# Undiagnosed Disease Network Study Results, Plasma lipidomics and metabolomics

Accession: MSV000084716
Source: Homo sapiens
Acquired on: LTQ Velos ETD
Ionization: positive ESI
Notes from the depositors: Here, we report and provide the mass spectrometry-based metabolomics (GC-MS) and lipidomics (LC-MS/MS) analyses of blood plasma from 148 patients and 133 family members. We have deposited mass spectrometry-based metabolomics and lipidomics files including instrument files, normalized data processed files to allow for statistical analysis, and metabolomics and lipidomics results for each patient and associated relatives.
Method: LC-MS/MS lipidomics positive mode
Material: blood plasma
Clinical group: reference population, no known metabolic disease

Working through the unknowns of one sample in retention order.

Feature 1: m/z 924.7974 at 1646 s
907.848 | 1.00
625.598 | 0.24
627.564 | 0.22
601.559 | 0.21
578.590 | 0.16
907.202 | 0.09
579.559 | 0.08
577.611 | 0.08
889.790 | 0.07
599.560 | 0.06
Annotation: Ion formula probably C59H106NO6+. Some main peaks are unassigned, so the spectrum may be mixed.

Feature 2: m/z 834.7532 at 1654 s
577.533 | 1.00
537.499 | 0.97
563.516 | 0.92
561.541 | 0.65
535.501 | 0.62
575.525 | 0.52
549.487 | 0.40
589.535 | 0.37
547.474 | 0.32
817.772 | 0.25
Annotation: Ion formula probably C52H100NO6+.

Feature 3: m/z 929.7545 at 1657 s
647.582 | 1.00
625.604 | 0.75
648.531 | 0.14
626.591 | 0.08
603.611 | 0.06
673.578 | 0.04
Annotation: The ion is C59H102NaO6+. A better scan would help confirm this.

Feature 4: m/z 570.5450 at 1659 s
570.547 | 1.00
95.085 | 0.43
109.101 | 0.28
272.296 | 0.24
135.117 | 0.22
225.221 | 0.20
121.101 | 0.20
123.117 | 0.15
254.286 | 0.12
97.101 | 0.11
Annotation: By mass alone: 135.117 C10H15+, 123.117 C9H15+, 121.101 C9H13+, 109.101 C8H13+, 97.101 C7H13+, 95.085 C7H11+. No confident formula. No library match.

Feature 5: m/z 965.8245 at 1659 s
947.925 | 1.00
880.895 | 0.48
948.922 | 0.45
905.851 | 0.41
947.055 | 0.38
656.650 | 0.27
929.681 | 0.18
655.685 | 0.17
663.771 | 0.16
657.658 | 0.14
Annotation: Ion formula probably C61H109N2O6+. This ion alone may not settle the call.

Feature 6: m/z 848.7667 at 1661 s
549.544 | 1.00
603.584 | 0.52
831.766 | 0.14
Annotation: The ion is C53H102NO6+. A better scan would help confirm this.

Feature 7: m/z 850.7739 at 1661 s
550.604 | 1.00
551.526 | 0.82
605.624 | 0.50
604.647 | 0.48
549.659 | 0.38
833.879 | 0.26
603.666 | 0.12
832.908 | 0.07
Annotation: Ion formula probably C53H102NO6+. What was isolated is the M+2 isotope of that ion.

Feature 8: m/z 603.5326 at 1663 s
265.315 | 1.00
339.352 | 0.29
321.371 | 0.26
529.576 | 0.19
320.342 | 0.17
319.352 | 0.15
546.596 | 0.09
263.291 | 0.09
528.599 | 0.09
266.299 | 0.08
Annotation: The ion is C39H71O4+. A better scan would help confirm this.

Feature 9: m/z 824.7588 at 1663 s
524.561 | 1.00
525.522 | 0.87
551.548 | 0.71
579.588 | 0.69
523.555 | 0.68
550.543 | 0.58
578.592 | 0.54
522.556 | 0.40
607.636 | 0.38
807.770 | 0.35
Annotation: Ion formula probably C51H100NO6+. What was isolated is the M+2 isotope of that ion.

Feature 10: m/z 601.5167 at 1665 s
601.519 | 1.00 "precursor"
95.085 | 0.77 "C7H11+"
109.101 | 0.54 "C8H13+"
121.101 | 0.45 "C9H13+"
135.117 | 0.40 "C10H15+"
123.117 | 0.31 "C9H15+"
263.237 | 0.28 "C18H31O+"
97.101 | 0.25 "C7H13+"
149.132 | 0.23 "C11H17+"
265.252 | 0.22 "C18H33O+"
Annotation: Ion formula probably C39H69O4+.

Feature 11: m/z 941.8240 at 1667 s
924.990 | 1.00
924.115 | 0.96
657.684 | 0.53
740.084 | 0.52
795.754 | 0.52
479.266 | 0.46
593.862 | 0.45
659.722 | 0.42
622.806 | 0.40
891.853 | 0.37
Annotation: Ion formula probably C59H109N2O6+. This ion alone may not settle the call.

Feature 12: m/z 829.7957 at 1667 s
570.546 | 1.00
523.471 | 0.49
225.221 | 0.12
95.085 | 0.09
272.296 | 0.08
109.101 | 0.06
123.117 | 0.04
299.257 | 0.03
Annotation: By mass alone: 109.101 C8H13+, 95.085 C7H11+. No confident formula. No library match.

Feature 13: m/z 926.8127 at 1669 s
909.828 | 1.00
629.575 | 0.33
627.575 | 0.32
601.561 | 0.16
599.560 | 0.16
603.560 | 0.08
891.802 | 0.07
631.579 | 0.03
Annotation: The ion is C59H108NO6+. A better scan would help confirm this. Some main peaks are unassigned, so the spectrum may be mixed.

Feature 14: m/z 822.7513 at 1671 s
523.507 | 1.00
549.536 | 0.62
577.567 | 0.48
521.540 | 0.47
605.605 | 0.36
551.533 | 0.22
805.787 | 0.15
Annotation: Ion formula probably C51H100NO6+. A better scan would help confirm this.

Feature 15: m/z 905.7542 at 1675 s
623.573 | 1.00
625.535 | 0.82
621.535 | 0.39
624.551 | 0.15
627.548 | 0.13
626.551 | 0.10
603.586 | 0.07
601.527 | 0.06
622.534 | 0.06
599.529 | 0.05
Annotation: Ion formula probably C59H101O6+. A better scan would help confirm this.

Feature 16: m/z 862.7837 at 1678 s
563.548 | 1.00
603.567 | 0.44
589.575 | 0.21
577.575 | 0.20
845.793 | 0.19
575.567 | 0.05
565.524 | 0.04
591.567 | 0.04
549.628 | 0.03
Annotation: Ion formula probably C54H104NO6+.

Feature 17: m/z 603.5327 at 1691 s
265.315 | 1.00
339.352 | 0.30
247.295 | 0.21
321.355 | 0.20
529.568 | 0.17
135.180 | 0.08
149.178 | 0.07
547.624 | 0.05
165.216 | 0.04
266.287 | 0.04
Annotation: The ion is C39H71O4+. A better scan would help confirm this.

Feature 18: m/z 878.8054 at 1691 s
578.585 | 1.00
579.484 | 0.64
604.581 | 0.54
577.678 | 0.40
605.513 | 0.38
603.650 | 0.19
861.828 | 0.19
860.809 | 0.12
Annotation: Ion formula probably C55H106NO6+. What was isolated is the M+2 isotope of that ion.

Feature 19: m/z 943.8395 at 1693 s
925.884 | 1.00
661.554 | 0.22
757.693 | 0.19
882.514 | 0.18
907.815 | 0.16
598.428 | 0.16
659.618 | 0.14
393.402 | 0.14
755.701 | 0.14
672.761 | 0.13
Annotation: Ion formula probably C59H111N2O6+. This ion alone may not settle the call.

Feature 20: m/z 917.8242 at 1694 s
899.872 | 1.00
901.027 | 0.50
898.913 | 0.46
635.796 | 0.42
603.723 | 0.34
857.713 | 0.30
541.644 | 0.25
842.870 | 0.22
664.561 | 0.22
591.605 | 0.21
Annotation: Ion formula probably C57H109N2O6+. This ion alone may not settle the call.

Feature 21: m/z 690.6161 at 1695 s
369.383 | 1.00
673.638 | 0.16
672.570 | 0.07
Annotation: Ion formula probably C47H80NO2+. A better scan would help confirm this. Some main peaks are unassigned, so the spectrum may be mixed.

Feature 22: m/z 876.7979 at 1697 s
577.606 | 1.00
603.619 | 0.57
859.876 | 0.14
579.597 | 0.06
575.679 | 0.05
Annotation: The ion is C55H106NO6+. A better scan would help confirm this.

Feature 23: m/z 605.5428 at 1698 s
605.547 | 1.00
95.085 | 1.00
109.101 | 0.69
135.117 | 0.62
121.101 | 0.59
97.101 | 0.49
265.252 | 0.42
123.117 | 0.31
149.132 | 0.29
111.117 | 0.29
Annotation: By mass alone: 149.132 C11H17+, 135.117 C10H15+, 123.117 C9H15+, 121.101 C9H13+, 111.117 C8H15+, 109.101 C8H13+, 97.101 C7H13+, 95.085 C7H11+. No confident formula. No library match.

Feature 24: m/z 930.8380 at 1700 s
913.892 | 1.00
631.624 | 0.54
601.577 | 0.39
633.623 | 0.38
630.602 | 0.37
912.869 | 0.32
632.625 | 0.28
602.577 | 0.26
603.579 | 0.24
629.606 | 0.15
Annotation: Ion formula probably C59H110NO6+. What was isolated is the M+2 isotope of that ion.

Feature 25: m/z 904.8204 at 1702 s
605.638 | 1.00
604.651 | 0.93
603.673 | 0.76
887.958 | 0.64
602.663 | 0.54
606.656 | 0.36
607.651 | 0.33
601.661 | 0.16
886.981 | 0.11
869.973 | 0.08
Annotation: The ion is C57H108NO6+. What was isolated is the M+2 isotope of that ion.

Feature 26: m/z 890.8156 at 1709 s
591.604 | 1.00 "C40H79O2+"
603.598 | 0.50
873.833 | 0.15
617.598 | 0.07
577.569 | 0.07
589.720 | 0.03
Annotation: Ion formula probably C56H108NO6+.

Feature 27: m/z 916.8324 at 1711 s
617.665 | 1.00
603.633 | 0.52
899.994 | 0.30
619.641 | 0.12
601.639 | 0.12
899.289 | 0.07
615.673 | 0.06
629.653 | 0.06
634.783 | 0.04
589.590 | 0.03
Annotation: Ion formula probably C58H110NO6+. A better scan would help confirm this.

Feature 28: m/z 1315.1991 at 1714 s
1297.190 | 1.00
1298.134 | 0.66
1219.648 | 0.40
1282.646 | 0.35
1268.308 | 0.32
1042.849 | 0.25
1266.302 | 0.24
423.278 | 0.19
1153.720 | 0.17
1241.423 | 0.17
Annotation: Ion formula probably C90H156NO4+. This ion alone may not settle the call.

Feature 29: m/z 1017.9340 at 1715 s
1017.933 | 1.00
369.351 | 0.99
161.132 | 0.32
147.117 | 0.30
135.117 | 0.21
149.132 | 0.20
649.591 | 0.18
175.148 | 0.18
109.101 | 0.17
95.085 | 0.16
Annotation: By mass alone: 161.132 C12H17+, 149.132 C11H17+, 147.117 C11H15+, 135.117 C10H15+, 109.101 C8H13+, 95.085 C7H11+. No confident formula. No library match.

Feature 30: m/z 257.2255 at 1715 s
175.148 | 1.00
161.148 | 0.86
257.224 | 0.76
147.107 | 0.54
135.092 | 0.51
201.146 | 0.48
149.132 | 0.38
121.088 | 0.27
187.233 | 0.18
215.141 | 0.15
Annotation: By mass alone: 149.132 C11H17+. No confident formula. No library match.
